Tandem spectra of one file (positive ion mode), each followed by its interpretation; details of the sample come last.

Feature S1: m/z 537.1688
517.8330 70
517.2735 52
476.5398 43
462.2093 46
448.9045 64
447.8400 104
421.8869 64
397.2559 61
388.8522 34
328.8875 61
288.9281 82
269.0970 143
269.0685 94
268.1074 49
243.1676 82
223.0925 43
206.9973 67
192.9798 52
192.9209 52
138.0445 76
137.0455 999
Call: Likely Inosine, O=c1nc[nH]c2c1ncn2C1OC(CO)C(O)C1O (C10H12N4O5, [2M+H]+). Likely class: Purine nucleosides. This ion alone may not settle the call. Confidence 0.79. Retention 50 s.

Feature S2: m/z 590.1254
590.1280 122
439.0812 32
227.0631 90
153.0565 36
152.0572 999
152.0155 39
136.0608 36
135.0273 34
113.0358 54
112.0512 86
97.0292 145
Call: Assigned ions: 152.0572 C5H6N5O+, 112.0512 C4H6N3O+, 97.0292 C5H5O2+. Tentatively Nc1nc2c(ncn2C2OC(COP(=O)(O)OCC3OC(n4ccc(=O)[nH]c4=O)C(O)C3O)C(O)C2O)c(=O)[nH]1 or a related isomer (C19H24N7O13P, [M+H]+). Likely class: Purine nucleotides. Confidence 0.51. Retention 82 s.
Chance of each structure for C19H24N7O13P [M+H]+: Nc1nc2c(ncn2C2OC(CO)C(OP(=O)(O)OCC3OC(n4ccc(=O)[nH]c4=O)C(O)C3O)C2O)c(=O)[nH]1, p=0.10 | N=c1nc(O)c2ncn(C3OC(COP(=O)(O)OC4C(O)C(CO)OC4n4ccc(O)nc4=O)C(O)C3O)c2[nH]1, p=0.06 | Nc1nc2c(ncn2C2OC(COP(=O)(O)OC3C(CO)OC(n4ccc(=O)[nH]c4=O)C3O)C(O)C2O)c(=O)[nH]1, p=0.05 | Nc1nc2c(ncn2C2OC(COP(=O)(O)OCC3OC(n4ccc(=O)[nH]c4=O)C(O)C3O)C(O)C2O)c(=O)[nH]1, p=0.04 | none of these, p=0.75

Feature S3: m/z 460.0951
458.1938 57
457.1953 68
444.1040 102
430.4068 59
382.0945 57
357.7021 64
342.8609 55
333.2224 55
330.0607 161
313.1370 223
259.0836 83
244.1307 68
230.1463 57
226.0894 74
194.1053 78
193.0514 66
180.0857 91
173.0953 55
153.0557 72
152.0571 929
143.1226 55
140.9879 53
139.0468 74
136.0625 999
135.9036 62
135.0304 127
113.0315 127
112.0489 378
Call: Low-mass fragments fit 135.0304 C5H3N4O+. No confident formula. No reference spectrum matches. Retention 83 s.

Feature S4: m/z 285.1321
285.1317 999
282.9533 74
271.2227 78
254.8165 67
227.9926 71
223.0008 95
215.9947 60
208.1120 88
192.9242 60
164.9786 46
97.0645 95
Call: Ion formula probably C12H22NaO6+. This ion alone may not settle the call. Retention 161 s.

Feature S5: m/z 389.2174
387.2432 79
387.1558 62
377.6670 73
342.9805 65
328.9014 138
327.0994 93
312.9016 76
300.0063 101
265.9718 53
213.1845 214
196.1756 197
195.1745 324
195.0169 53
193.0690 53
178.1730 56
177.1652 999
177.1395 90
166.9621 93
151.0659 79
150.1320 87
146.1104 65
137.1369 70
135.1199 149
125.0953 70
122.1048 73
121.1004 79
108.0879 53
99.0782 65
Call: Neutral losses: C6H8O6 to 213.1845. Fragment formulas: 213.1845 C13H25O2+, 195.1745 C13H23O+. Composition C19H33O8+; not identified further. Retention 163 s.

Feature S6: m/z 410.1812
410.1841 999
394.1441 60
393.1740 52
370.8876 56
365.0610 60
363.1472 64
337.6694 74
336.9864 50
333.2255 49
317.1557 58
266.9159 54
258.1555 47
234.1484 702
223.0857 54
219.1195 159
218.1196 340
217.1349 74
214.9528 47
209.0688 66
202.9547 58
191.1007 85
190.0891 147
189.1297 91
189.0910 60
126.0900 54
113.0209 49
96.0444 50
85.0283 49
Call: Neutral losses: C6H8O6 to 234.1484. Ion formula probably C20H28NO8+. Retention 209 s.

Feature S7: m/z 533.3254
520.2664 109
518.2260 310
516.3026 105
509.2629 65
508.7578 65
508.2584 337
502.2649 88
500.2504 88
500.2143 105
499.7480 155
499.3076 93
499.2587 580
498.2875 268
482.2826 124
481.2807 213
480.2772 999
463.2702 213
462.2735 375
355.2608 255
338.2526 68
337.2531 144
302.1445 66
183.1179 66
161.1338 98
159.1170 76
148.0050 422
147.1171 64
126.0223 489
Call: Neutral losses: H2O + NH3 to 498.2875. Composition C26H49N2O7S+; not identified further. This ion alone may not settle the call. Retention 217 s.

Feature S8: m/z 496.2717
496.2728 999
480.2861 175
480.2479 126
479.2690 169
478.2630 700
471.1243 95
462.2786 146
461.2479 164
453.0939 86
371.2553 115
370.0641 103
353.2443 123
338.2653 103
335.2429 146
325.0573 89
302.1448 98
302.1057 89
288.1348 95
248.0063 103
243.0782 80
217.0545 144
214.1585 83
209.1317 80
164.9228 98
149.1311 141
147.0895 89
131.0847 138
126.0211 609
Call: Neutral losses: H2O to 478.2630. Composition C26H42NO6S+; not identified further. This scan alone may not settle the call. Retention 225 s.

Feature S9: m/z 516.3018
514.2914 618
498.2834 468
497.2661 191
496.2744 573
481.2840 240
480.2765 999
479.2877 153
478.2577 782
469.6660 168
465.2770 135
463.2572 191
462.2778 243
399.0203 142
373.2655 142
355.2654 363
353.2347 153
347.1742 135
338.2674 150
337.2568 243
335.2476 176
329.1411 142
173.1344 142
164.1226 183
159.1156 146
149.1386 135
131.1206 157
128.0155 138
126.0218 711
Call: Ion formula probably C26H46NO7S+. This scan alone may not settle the call. Retention 236 s.

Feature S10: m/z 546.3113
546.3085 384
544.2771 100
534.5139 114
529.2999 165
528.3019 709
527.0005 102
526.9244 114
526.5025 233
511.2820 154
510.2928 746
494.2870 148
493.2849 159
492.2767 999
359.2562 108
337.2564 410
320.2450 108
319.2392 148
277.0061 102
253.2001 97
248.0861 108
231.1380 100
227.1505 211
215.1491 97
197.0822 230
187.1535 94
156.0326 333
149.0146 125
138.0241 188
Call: Neutral losses: H2O to 528.3019. Assigned ions: 528.3019 C27H46NO7S+, 493.2849 C24H45O8S+, 337.2564 C21H37OS+, 320.2450 C16H34NO5+, 197.0822 C10H13O4+, 156.0326 C3H10NO4S+. Ion formula probably C27H48NO8S+. Likely class: Steroids and steroid derivatives. Confidence 0.52. Retention 242 s.
Chance of each structure for C27H47NO8S [M+H]+: CC(CCC(=O)NC(CO)CS(=O)(=O)O)C1CCC2C3C(O)CC4CC(O)CCC4(C)C3CC(O)C12C, p=0.40 | none of these, p=0.60

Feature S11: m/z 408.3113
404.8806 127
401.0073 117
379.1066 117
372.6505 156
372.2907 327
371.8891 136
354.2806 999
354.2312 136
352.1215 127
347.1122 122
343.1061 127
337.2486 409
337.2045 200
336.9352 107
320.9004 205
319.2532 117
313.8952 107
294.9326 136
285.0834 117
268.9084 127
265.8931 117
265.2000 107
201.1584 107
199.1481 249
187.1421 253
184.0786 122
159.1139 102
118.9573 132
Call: Neutral losses: 2 H2O to 372.2907, 3 H2O to 354.2806. Tentatively CC(CCC(N)=O)C1CCC2C3C(O)CC4CC(O)CCC4(C)C3CC(O)C12C or a related isomer (C24H41NO4, [M+H]+). Some main peaks are unassigned, so the spectrum may be mixed. Retention 282 s.

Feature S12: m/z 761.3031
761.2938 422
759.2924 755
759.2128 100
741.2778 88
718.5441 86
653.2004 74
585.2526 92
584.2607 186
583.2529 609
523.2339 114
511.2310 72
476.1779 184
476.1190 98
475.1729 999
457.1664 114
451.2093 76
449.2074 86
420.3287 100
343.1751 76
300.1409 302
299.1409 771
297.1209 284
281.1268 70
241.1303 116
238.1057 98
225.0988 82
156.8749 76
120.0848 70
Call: Fragment formulas: 475.1729 C23H27N2O9+, 299.1409 C17H19N2O3+. Tentatively mono(glucosyluronic acid)bilirubin, C=CC1=C(C)C(=Cc2[nH]c(Cc3[nH]c(C=C4NC(=O)C(C)=C4C=C)c(C)c3CCC(=O)OC3OC(C(=O)O)C(O)C(O)C3O)c(CCC(=O)O)c2C)NC1=O or a related isomer (C39H44N4O12, [M+H]+). Likely class: Tetrapyrroles and derivatives. Confidence 0.50. Retention 284 s.
Chance of each structure for C39H44N4O12 [M+H]+: Bilirubin glucuronide, C=CC1=C(C)C(=Cc2[nH]c(Cc3[nH]c(C=C4NC(=O)C(C)=C4C=C)c(C)c3CCC(=O)O)c(CCC(=O)OC3OC(C(=O)O)C(O)C(O)C3O)c2C)NC1=O, p=0.16 | C=CC1=C(C)C(=CC2=NC(Cc3[nH]c(C=C4NC(=O)C(C)=C4C=C)c(C)c3CCC(=O)OC3OC(C(=O)O)C(O)C(O)C3O)C(CCC(=O)O)=C2C)NC1=O, p=0.15 | mono(glucosyluronic acid)bilirubin, C=CC1=C(C)C(=Cc2[nH]c(Cc3[nH]c(C=C4NC(=O)C(C)=C4C=C)c(C)c3CCC(=O)OC3OC(C(=O)O)C(O)C(O)C3O)c(CCC(=O)O)c2C)NC1=O, p=0.11 | C=CC1=C(C)C(=Cc2[nH]c(Cc3[nH]c(C=C4NC(=O)C(C)=C4C=C)c(C)c3CCC(=O)O)c(CCC(=O)OC3C(O)OC(C(=O)O)C(O)C3O)c2C)NC1=O, p=0.06 | none of these, p=0.52

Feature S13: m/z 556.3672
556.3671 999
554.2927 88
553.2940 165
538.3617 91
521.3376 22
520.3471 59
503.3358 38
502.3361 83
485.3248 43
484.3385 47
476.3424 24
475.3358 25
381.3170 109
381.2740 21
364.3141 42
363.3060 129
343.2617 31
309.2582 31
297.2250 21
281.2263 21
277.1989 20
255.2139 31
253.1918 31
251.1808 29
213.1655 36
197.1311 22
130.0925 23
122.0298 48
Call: Neutral losses: 2 H2O to 520.3471, 3 H2O to 502.3361. Main product ions: 381.3170 C27H41O+, 363.3060 C27H39+. Ion formula probably C30H54NO6S+. Retention 294 s.

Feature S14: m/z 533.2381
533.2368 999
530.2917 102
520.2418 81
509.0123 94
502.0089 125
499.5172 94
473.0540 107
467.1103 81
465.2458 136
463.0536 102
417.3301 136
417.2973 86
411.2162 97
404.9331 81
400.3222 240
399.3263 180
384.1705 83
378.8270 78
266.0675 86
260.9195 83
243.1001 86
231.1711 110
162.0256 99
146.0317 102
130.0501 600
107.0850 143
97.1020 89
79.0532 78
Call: Low-mass fragments fit 130.0501 C5H8NO3+, 97.1020 C7H13+. No confident formula. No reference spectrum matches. Retention 295 s.

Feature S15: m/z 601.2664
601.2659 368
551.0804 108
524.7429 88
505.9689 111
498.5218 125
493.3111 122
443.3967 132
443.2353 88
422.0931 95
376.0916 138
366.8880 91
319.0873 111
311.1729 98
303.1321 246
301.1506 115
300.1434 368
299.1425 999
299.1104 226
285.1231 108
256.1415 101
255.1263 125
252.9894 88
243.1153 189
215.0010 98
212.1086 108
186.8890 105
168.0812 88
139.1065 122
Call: Fragments: 443.2353 C28H31N2O3+, 311.1729 C14H23N4O4+, 301.1506 C12H21N4O5+, 285.1231 C16H17N2O3+, 168.0812 C12H10N+. Ion formula probably C33H37N4O7+. Likely class: Tetrapyrroles and derivatives. Confidence 0.56. Retention 310 s.

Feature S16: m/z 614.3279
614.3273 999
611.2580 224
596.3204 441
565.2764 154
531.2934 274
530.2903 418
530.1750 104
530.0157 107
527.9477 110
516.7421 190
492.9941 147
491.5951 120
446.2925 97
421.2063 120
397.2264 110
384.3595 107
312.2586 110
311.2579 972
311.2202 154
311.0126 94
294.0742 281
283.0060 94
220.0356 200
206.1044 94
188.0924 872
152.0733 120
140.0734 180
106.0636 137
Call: Tentative formulas, best first: C25H54NNaO12P+ 0.65; C32H49NNaO9+ 0.11. The first would be C25H54NO12P as [M+Na]+. Assuming C25H54NNaO12P+: main product ions: 596.3204 C25H52NNaO11P+, 311.2579 C19H35O3+, 188.0924 C8H14NO4+. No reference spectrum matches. Retention 383 s.

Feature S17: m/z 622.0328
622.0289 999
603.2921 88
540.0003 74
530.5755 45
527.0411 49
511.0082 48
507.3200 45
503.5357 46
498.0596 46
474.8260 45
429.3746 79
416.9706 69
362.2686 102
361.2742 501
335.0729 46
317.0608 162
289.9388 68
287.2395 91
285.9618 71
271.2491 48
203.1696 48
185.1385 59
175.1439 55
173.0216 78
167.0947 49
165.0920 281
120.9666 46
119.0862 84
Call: Low-mass fragments fit 165.0920 C10H13O2+, 119.0862 C9H11+. No confident formula. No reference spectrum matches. Retention 406 s.

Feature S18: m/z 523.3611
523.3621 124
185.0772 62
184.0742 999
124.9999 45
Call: Composition C26H53NO7P+; not identified further. Likely class: Glycerophospholipids. What was isolated is the M+1 isotope of that ion. Confidence 0.97. Retention 438 s.

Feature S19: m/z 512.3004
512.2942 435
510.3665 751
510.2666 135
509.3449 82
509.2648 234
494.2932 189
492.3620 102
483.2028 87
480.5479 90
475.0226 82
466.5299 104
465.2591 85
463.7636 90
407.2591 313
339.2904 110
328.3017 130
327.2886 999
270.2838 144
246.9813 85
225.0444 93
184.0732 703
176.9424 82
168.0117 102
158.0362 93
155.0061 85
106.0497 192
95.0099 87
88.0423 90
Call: Ion formula probably C23H47NO9P+. This scan alone may not settle the call. Retention 455 s.

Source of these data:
Organism or sample type: Mus musculus
Acquired on: maXis
This injection: treatment: poly I:C, no Streptococcus; material: fetal intestine
Data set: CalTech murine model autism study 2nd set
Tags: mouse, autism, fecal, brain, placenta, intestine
